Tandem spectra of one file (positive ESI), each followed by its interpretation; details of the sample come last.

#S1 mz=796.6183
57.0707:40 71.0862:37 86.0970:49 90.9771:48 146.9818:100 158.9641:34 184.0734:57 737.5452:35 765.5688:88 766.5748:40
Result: Tentatively the lipid PC O-36:1 (C44H88NO7P, [M+Na]+). (p = 0.58). Observed at 74.2 min.
Annotated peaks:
  57.0707 C4H9+
  71.0862 C5H11+
  86.0970 C5H12N+
  146.9818 C2H5NaO4P+
  737.5452 C41H79NaO7P+ loss of C3H9N

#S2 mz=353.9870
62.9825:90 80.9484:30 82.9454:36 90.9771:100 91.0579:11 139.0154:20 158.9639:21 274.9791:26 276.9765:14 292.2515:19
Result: Reads as inorganic or metal-containing ion. (p = 0.80). Observed at 74.2 min.

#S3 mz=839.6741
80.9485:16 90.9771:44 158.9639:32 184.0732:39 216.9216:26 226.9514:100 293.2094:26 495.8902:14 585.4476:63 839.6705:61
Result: No confident formula. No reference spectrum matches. Observed at 74.2 min.

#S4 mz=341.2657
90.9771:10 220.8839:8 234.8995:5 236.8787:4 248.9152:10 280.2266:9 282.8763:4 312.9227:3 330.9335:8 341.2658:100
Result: No confident formula. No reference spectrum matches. Observed at 74.3 min.

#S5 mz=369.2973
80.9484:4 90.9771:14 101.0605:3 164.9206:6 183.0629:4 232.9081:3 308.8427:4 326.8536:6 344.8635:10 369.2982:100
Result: Low-mass fragments fit 101.0605 C5H9O2+. No confident formula. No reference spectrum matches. Observed at 74.3 min.

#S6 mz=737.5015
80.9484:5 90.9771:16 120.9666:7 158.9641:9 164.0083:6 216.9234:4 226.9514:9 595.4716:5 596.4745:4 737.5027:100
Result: No confident formula. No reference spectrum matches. Observed at 74.3 min.

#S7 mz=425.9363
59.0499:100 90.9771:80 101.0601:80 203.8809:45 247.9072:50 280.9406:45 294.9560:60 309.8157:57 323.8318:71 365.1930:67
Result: Reads as inorganic or metal-containing ion. (p = 0.80). Observed at 74.4 min.

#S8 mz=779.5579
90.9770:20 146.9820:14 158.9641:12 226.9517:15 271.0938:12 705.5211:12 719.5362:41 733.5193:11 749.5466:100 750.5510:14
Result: Mass differences fit C2H6O to 733.5193. No confident formula. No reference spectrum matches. Observed at 74.4 min.

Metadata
Species: Bathymodiolus azoricus
Instrument: Q Exactive
Preparation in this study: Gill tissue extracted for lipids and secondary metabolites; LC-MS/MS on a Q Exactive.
Material: gill tissue
Title: Bathymodiolus comp
